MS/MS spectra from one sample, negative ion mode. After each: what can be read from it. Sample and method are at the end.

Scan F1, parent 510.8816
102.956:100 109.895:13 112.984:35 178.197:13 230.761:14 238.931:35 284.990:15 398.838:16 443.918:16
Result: Likely inorganic or metal-containing ion. A better scan would help confirm this. It comes off at 1112 s. Energy setting: 25.

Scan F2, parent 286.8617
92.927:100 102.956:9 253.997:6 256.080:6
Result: Likely inorganic or metal-containing ion. It comes off at 1117 s. Energy setting: 25.

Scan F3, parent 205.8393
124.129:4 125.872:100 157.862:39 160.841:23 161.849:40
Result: Likely inorganic or metal-containing ion. It comes off at 1107 s. Energy setting: 25.

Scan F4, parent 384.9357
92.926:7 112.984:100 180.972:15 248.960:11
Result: Reads as salt cluster ion (C6O6F9Na2-). It comes off at 1111 s. Energy setting: 25.

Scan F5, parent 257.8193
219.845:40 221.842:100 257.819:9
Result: Likely inorganic or metal-containing ion. It comes off at 1113 s. Energy setting: 25.

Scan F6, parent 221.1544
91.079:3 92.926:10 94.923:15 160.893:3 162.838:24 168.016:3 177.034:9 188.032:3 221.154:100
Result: Ion formula C14H21O2-; adduct and structure open. Possibly formed in the source. It comes off at 1117 s. Energy setting: 25.

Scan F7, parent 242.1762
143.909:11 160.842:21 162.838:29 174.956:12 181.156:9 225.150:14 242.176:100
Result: Mass differences fit NH3 to 225.150. Ion formula probably C13H24NO3-. The spectrum may be mixed. It comes off at 1111 s. Energy setting: 25.

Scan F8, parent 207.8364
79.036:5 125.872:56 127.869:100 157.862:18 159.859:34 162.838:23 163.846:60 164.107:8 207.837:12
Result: Likely inorganic or metal-containing ion. It comes off at 1113 s. Energy setting: 25.

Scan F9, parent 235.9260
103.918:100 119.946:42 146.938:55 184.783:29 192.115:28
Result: Likely inorganic or metal-containing ion. It comes off at 1115 s. Energy setting: 25.

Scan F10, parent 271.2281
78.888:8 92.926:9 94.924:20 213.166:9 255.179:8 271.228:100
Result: Ion formula probably C16H31O3-. It comes off at 1110 s. Energy setting: 25.

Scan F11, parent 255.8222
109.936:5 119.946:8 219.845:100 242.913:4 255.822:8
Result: Likely inorganic or metal-containing ion. It comes off at 1114 s. Energy setting: 25.

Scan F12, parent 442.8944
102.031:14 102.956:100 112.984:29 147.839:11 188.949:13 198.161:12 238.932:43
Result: Likely inorganic or metal-containing ion. It comes off at 1112 s. Energy setting: 25.

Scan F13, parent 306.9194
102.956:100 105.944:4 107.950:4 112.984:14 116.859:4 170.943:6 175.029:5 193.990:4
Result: Likely inorganic or metal-containing ion. It comes off at 1108 s. Energy setting: 25.

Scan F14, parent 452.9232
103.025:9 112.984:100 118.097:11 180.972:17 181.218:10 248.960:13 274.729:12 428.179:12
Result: Likely inorganic or metal-containing ion. It comes off at 1111 s. Energy setting: 25.

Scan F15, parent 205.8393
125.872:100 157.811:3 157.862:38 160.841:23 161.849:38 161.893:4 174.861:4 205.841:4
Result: Likely inorganic or metal-containing ion. It comes off at 1115 s. Energy setting: 25.

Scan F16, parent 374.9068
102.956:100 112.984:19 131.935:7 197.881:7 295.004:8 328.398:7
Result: Likely inorganic or metal-containing ion. It comes off at 1115 s. Energy setting: 25.

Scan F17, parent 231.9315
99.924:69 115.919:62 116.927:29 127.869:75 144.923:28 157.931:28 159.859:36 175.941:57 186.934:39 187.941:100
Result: Likely inorganic or metal-containing ion. It comes off at 1118 s. Energy setting: 25.

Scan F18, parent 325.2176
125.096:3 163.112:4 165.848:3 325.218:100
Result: Ion formula probably C22H29O2-. It comes off at 1115 s. Energy setting: 25.

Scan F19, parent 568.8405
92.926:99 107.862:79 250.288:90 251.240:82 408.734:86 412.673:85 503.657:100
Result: Likely inorganic or metal-containing ion. It comes off at 1109 s. Energy setting: 25.

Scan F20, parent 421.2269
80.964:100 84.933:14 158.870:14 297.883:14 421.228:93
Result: Ion formula probably C20H37O7S-. It comes off at 1108 s. Energy setting: 25.

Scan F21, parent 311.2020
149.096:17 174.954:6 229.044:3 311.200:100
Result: Ion formula probably C21H27O2-. It comes off at 1114 s. Energy setting: 25.

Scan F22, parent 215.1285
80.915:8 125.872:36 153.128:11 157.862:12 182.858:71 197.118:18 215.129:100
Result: Ion C11H19O4-, likely [M-H]- of C11H20O4; structure open. The spectrum may be mixed. It comes off at 1109 s. Energy setting: 25.

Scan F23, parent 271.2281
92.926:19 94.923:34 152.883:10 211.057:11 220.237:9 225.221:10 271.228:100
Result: Mass differences fit CH2O2 to 225.221. Ion formula probably C16H31O3-. The spectrum may be mixed. It comes off at 1118 s. Energy setting: 25.

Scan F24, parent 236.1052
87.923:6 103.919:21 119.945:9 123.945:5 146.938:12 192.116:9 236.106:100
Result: Likely inorganic or metal-containing ion. It comes off at 1110 s. Energy setting: 25.

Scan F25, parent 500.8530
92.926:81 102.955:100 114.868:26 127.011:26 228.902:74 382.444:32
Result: Likely inorganic or metal-containing ion. It comes off at 1113 s. Energy setting: 25.

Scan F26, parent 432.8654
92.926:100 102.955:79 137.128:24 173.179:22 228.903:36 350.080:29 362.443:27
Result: Likely inorganic or metal-containing ion. A better scan would help confirm this. It comes off at 1107 s. Energy setting: 25.

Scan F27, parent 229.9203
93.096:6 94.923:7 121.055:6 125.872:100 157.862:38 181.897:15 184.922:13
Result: Likely inorganic or metal-containing ion. It comes off at 1115 s. Energy setting: 25.

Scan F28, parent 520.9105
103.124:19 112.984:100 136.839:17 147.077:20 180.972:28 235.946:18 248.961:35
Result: Likely inorganic or metal-containing ion. It comes off at 1112 s. Energy setting: 25.

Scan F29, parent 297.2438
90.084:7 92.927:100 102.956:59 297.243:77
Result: Ion formula probably C18H33O3-. Some main peaks are unassigned, so the spectrum may be mixed. The spectrum may be mixed. It comes off at 1114 s. Energy setting: 25.

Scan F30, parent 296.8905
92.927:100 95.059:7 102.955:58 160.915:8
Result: Reads as salt cluster ion (C3H3O6Cl2Na4-). A better scan would help confirm this. It comes off at 1112 s. Energy setting: 25.

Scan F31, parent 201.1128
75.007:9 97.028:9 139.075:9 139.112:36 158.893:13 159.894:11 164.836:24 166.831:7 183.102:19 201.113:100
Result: Mass differences fit H2O to 183.102. Ion formula C10H17O4-; adduct and structure open. The spectrum may be mixed. It comes off at 1118 s. Energy setting: 25.

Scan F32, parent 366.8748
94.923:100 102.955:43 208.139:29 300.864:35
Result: Likely inorganic or metal-containing ion. The spectrum may be mixed. It comes off at 1112 s. Energy setting: 25.

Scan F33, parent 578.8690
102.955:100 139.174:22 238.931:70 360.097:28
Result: Likely inorganic or metal-containing ion. It comes off at 1107 s. Energy setting: 25.

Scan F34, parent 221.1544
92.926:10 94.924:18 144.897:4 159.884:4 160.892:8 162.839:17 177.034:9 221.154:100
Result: Ion formula C14H21O2-; adduct and structure open. Possibly formed in the source. The spectrum may be mixed. It comes off at 1109 s. Energy setting: 25.

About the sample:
MS platform: Thermo Q Exactive Orbitrap
Sample: run type: pooled QC; method: negative ion mode; sample source: Renal cancer cells (RCC4) Factor Value[Ion; material: Renal cancer cells (RCC4); chromatography: Reversed phase; ACQUITY UPLC CSH C18 (150 x 2.1mm,1.7um)
Study: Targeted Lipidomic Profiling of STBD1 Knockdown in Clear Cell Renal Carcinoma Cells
